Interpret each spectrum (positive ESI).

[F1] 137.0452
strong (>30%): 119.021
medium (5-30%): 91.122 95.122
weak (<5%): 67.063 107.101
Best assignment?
Tentative composition C4H9O5+. This scan alone may not settle the call. Much of the strong signal is not assigned to this ion. It comes off at 234 s.

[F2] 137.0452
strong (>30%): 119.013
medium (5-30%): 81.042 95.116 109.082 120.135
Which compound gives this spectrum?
Tentative composition C5H5N4O+. This scan alone may not settle the call. Much of the strong signal is not assigned to this ion. It comes off at 235 s.

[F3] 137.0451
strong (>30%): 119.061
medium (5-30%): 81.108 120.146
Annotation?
Tentative composition C5H5N4O+. This scan alone may not settle the call. Much of the strong signal is not assigned to this ion. It comes off at 236 s.

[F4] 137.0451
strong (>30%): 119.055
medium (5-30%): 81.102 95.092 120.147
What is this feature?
Tentative composition C5H5N4O+. This scan alone may not settle the call. Much of the strong signal is not assigned to this ion. It comes off at 237 s.

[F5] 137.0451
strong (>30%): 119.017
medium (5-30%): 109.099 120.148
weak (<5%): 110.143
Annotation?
Tentative composition C4H9O5+. This scan alone may not settle the call. Much of the strong signal is not assigned to this ion. It comes off at 241 s.

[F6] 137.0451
strong (>30%): 119.033 [C4H7O4+]
medium (5-30%): 91.098 95.118
Best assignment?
Tentative composition C4H9O5+. This scan alone may not settle the call. Confidence 0.70. It comes off at 244 s.

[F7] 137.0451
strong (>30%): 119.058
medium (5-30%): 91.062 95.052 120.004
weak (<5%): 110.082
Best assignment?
Tentative composition C4H9O5+. This scan alone may not settle the call. Much of the strong signal is not assigned to this ion. It comes off at 253 s.

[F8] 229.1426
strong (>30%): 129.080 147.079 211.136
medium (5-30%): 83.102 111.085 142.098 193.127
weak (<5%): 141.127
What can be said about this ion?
Tentative composition C12H21O4+. This scan alone may not settle the call. Much of the strong signal is not assigned to this ion. It comes off at 280 s.

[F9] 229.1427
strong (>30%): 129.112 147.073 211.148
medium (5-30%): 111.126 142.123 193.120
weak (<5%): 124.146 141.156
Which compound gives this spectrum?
Tentative composition C12H21O4+. This scan alone may not settle the call. Much of the strong signal is not assigned to this ion. It comes off at 281 s.

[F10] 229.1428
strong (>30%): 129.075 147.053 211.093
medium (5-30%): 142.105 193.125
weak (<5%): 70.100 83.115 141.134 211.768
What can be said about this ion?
Composition C12H21O4+; not identified further. This scan alone may not settle the call. Much of the strong signal is not assigned to this ion. It comes off at 282 s.

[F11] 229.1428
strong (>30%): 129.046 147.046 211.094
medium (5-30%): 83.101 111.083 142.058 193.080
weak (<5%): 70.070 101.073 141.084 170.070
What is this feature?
Tentative composition C12H21O4+. This scan alone may not settle the call. Much of the strong signal is not assigned to this ion. It comes off at 283 s.

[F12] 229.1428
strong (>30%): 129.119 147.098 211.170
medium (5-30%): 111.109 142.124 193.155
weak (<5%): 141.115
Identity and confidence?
Composition C12H21O4+; not identified further. This scan alone may not settle the call. Much of the strong signal is not assigned to this ion. It comes off at 284 s.

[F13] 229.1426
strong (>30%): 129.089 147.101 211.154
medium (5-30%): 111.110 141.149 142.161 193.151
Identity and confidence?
Tentative composition C12H21O4+. This scan alone may not settle the call. Much of the strong signal is not assigned to this ion. It comes off at 285 s.

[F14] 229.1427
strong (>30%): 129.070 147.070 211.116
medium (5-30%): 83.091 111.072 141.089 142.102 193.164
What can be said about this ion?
Tentative composition C12H21O4+. This scan alone may not settle the call. Much of the strong signal is not assigned to this ion. It comes off at 286 s.

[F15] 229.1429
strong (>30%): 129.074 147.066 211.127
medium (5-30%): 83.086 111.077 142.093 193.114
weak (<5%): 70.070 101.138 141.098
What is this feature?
Tentative composition C12H21O4+. This scan alone may not settle the call. Much of the strong signal is not assigned to this ion. It comes off at 287 s.

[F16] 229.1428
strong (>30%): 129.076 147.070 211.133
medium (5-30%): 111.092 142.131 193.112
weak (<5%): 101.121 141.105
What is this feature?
Tentative composition C12H21O4+. This scan alone may not settle the call. Much of the strong signal is not assigned to this ion. It comes off at 289 s.

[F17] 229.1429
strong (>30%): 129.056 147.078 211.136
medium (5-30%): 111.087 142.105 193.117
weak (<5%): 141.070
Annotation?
Ion C12H21O4+, likely [M+H]+ of C12H20O4; structure open. Much of the strong signal is not assigned to this ion. It comes off at 291 s.

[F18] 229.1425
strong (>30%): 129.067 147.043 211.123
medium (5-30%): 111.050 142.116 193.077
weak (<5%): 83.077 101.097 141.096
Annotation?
Tentative composition C12H21O4+. This scan alone may not settle the call. Much of the strong signal is not assigned to this ion. It comes off at 291 s.

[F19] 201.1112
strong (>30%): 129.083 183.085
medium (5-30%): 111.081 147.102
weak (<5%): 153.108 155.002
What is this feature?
Tentative composition C10H17O4+. This scan alone may not settle the call. Much of the strong signal is not assigned to this ion. It comes off at 292 s.

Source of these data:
Acquired on: LTQ Orbitrap Velos (Thermo Scientific)
Sample: run type: pooled QC
Data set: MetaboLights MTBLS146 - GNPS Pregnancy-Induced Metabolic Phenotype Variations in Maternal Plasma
